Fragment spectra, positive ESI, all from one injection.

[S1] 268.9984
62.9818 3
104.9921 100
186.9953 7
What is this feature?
Reads as salt cluster ion (C6H9O6Na4+). Retention time: 13.9 min.

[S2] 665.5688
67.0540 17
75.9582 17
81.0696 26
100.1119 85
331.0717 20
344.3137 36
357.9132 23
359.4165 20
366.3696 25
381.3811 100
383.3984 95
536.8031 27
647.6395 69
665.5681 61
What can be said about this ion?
Fragments with one fitting formula: 100.1119 C6H14N+, 81.0696 C6H9+, 67.0540 C5H7+. Retention time: 13.9 min.

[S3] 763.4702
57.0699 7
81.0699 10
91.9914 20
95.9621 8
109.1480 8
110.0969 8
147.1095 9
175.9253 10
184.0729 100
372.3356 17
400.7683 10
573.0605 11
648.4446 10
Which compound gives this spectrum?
Fragments with one fitting formula: 81.0699 C6H9+, 57.0699 C4H9+. Retention time: 14.0 min.

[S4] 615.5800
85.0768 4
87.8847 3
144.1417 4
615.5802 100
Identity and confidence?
Composition C38H76N2NaO2+; not identified further. Another ion of the same compound would help confirm this. Retention time: 14.0 min.

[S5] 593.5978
309.3259 24 C20H41N2+
310.3097 100 C20H40NO+
327.3362 19 C20H43N2O+
Annotation?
Likely CCCCCCCCCCCCCCCCCC(=O)NCCNC(=O)CCCCCCCCCCCCCCCCC or a close isomer (C38H76N2O2, [M+H]+). Class: Fatty Acyls. Retention time: 14.1 min.
Possible structures for C38H76N2O2 [M+H]+ (probability): 75% CCCCCCCCCCCCCCCCCC(=O)NCCNC(=O)CCCCCCCCCCCCCCCCC | 25% not listed

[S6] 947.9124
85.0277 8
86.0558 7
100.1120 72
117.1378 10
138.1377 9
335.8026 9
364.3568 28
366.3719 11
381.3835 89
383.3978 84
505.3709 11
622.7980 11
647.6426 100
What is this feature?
Fragments with one fitting formula: 117.1378 C6H17N2+, 100.1120 C6H14N+, 85.0277 C4H5O2+. Retention time: 14.1 min.

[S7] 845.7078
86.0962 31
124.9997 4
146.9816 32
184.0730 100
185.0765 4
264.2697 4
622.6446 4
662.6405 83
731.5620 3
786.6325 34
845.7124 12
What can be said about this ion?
Losses from the precursor: C3H9N to 786.6325. Fragments with one fitting formula: 86.0962 C5H12N+. Retention time: 14.2 min.

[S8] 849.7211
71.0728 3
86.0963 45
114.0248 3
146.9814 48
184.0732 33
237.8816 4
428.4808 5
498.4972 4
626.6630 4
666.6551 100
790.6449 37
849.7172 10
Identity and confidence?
Losses from the precursor: C3H9N to 790.6449. Fragments with one fitting formula: 86.0963 C5H12N+. Retention time: 14.2 min.

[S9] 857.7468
86.0962 52 C5H12N+
91.9982 19
137.9095 12
143.8499 10
146.9817 28
162.9556 10
184.0732 100 C5H15NO4P+
195.2516 9
376.2441 11
376.7363 12
439.7672 12
651.2525 12
674.6808 72 C45H88NO2+
798.6695 28 C47H93NO6P+ (loss of C3H9N)
Which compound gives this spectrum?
C50H102N2O6P+; most likely C50H101N2O6P as [M+H]+. No structure assigned. Retention time: 14.2 min.

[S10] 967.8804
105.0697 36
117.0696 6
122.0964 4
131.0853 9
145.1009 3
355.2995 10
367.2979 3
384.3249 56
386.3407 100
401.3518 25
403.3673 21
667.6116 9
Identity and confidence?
Fragments with one fitting formula: 131.0853 C10H11+, 117.0696 C9H9+, 105.0697 C8H9+. Retention time: 14.3 min.

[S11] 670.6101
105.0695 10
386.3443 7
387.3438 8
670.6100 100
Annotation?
Composition C42H81NNaO3+; not identified further. Another ion of the same compound would help confirm this. Retention time: 14.3 min.

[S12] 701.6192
95.0854 3
105.0697 24 C8H9+
117.0696 14 C9H9+
131.0854 17 C10H11+
145.1011 6 C11H13+
173.1316 3
201.1635 3
355.2984 16 C25H39O+
367.2999 5 C26H39O+
384.2757 5
384.3254 100 C26H42NO+
401.3513 48 C26H45N2O+
665.5936 7
Which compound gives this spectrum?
Best ion formula, uncertain: C44H81N2O4+. Class: Fatty Acyls. Retention time: 14.4 min.
Possible structures for C44H80N2O4 [M+H]+ (probability): 47% CCCCCCC(O)CCCCCCCCCCC(=O)NCc1cccc(CNC(=O)CCCCCCCCCCC(O)CCCCCC)c1 | 53% not listed

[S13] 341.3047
57.0334 21 C3H5O+
57.0700 76 C4H9+
69.0698 16 C5H9+
71.0855 64 C5H11+
81.0698 13 C6H9+
83.0852 23 C6H11+
85.1010 42 C6H13+
95.0856 34 C7H11+
97.1011 15 C7H13+
109.1009 18 C8H13+
283.0691 25
285.2781 11 C18H37O2+ (loss of C3H4O)
299.0628 33
341.3049 100 precursor
Annotation?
Likely the lipid MG 18:0 (C21H42O4, [M+H-H2O]+). Retention time: 14.4 min.

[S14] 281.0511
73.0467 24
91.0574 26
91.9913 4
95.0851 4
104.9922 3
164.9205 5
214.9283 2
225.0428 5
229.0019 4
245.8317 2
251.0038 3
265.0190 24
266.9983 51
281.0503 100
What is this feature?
Reads as siloxane background ion. Retention time: 14.4 min.

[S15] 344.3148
57.0700 57 C4H9+
60.0436 26 C2H6NO+
67.0543 8 C5H7+
69.0698 10 C5H9+
71.0855 62 C5H11+
81.0696 17 C6H9+
83.0855 13 C6H11+
85.1010 36 C6H13+
95.0853 29 C7H11+
97.1012 8 C7H13+
123.1167 7 C9H15+
133.0869 8
241.2349 9
344.3141 100 precursor
Annotation?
Best ion formula, uncertain: C20H42NO3+. Retention time: 14.4 min.

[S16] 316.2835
57.0701 41 C4H9+
60.0436 30 C2H6NO+
67.0539 8 C5H7+
71.0854 46 C5H11+
81.0698 11 C6H9+
83.0855 10 C6H11+
85.1009 35 C6H13+
89.0593 10
95.0854 25 C7H11+
97.1007 10 C7H13+
128.0580 8
177.9240 8
272.1286 9
316.2836 100 precursor
Best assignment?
Best ion formula, uncertain: C18H38NO3+. Retention time: 14.4 min.

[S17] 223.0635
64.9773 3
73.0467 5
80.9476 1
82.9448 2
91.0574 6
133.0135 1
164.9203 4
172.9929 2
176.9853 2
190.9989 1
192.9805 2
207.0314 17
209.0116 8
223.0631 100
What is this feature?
Reads as siloxane background ion. Retention time: 14.5 min.

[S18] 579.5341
57.0700 100 C4H9+
67.0542 22 C5H7+
69.0698 17 C5H9+
71.0854 82 C5H11+
81.0697 45 C6H9+
83.0853 31 C6H11+
85.1010 57 C6H13+
95.0854 61 C7H11+
97.1011 26 C7H13+
109.1012 34 C8H13+
123.1165 18 C9H15+
239.2363 9 C16H31O+
267.2676 9 C18H35O+
579.5339 71 precursor
What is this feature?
C37H71O4+; most likely C37H72O5 as [M+H-H2O]+. No structure assigned. Class: Glycerolipids. Retention time: 14.5 min.

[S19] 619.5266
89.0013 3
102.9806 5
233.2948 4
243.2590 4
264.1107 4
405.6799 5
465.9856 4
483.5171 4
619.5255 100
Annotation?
Composition C37H72NaO5+; not identified further. Another ion of the same compound would help confirm this. Retention time: 14.5 min.

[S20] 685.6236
81.0696 5 C6H9+
91.9919 7
105.0697 54 C8H9+
117.0696 6 C9H9+
122.0962 4
131.0853 9 C10H11+
145.1006 6 C11H13+
156.8158 3
252.1816 3
355.2978 7 C25H39O+
384.3258 48 C26H42NO+
386.3406 100 C26H44NO+
401.3518 13 C26H45N2O+
403.3676 15 C26H47N2O+
What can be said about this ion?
Best ion formula, uncertain: C44H81N2O3+. Retention time: 14.5 min.
Possible structures for C44H80N2O3 [M+H]+ (probability): 15% CCCCCCCCCCCCCCCCCC(=O)NCc1cccc(CNC(=O)CCCCCCCCCCC(O)CCCCCC)c1 | 4% CCCCCCCCCCCCCCCCCC(=O)NCc1ccc(CNC(=O)CCCCCCCCCCC(O)CCCCCC)cc1 (in silico) | 81% not listed

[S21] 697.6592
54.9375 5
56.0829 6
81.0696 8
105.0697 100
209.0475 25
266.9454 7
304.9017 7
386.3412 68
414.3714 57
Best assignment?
Tentative formulas, best first: C46H85N2O2+ (score 0.86, explains 77%). Top candidate: [M+H]+ of C46H84N2O2. If C46H85N2O2+: peaks explained: 414.3714 C28H48NO+, 386.3412 C26H44NO+, 105.0697 C8H9+, 81.0696 C6H9+. Retention time: 14.5 min.

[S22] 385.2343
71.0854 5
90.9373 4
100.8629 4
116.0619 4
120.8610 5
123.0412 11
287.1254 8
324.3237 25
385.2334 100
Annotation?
Best ion formula, uncertain: C22H34NaO4+. Retention time: 14.6 min.

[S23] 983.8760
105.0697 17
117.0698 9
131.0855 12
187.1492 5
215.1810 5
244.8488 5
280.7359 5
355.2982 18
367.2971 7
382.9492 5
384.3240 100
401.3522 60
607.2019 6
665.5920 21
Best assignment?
Fragments with one fitting formula: 131.0855 C10H11+, 117.0698 C9H9+, 105.0697 C8H9+. Retention time: 14.7 min.

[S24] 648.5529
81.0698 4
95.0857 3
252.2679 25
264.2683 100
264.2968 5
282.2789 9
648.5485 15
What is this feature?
Tentative formulas, best first: C40H74NO5+ (score 0.51, explains 72%); C38H75NNaO5+ (score 0.40, explains 72%). Top candidate: [M+NH4]+ of C40H70O5. If C40H74NO5+: main product ions: 282.2789 C18H36NO+, 264.2683 C18H34N+, 252.2679 C17H34N+, 81.0698 C6H9+. The spectrum may be mixed. Retention time: 14.7 min.

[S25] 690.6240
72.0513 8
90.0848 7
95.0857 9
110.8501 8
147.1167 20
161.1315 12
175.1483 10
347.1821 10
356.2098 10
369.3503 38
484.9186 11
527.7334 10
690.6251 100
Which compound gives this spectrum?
Fragments with one fitting formula: 147.1167 C11H15+, 95.0857 C7H11+. Retention time: 14.7 min.

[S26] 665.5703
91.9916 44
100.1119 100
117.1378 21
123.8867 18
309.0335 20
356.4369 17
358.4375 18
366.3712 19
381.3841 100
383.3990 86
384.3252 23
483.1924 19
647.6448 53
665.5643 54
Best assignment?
Fragments with one fitting formula: 117.1378 C6H17N2+, 100.1119 C6H14N+. Retention time: 14.7 min.

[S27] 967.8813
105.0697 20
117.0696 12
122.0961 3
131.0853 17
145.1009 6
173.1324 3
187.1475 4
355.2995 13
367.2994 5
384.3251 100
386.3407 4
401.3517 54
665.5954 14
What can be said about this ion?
Fragments with one fitting formula: 145.1009 C11H13+, 131.0853 C10H11+, 117.0696 C9H9+, 105.0697 C8H9+. Retention time: 14.8 min.

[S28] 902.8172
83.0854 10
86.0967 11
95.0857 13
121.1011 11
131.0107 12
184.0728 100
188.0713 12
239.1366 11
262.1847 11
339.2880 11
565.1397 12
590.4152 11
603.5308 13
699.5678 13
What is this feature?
Fragments with one fitting formula: 121.1011 C9H13+, 95.0857 C7H11+, 86.0967 C5H12N+, 83.0854 C6H11+. Retention time: 14.8 min.

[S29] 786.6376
70.9888 27
79.9731 21
81.0695 21 C6H9+
166.7964 25
184.0733 100 C5H15NO4P+
225.9344 26
339.2863 38
395.3510 90 C25H47O3+
603.3035 28
736.7895 27
What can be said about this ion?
Composition C45H89NO7P+; not identified further. Class: Glycerophospholipids. This scan alone may not settle the call. Retention time: 14.9 min.

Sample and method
Organism or sample type: Homo sapiens
MS platform: Thermo Q Exactive Orbitrap
Run details: method: reversed phase C18, positive mode; genotype: wild type; time: 24 hours; material: lung cancer cells; strain: A549; treatment: 10pc FBS and [U-13C6] glucose
Project: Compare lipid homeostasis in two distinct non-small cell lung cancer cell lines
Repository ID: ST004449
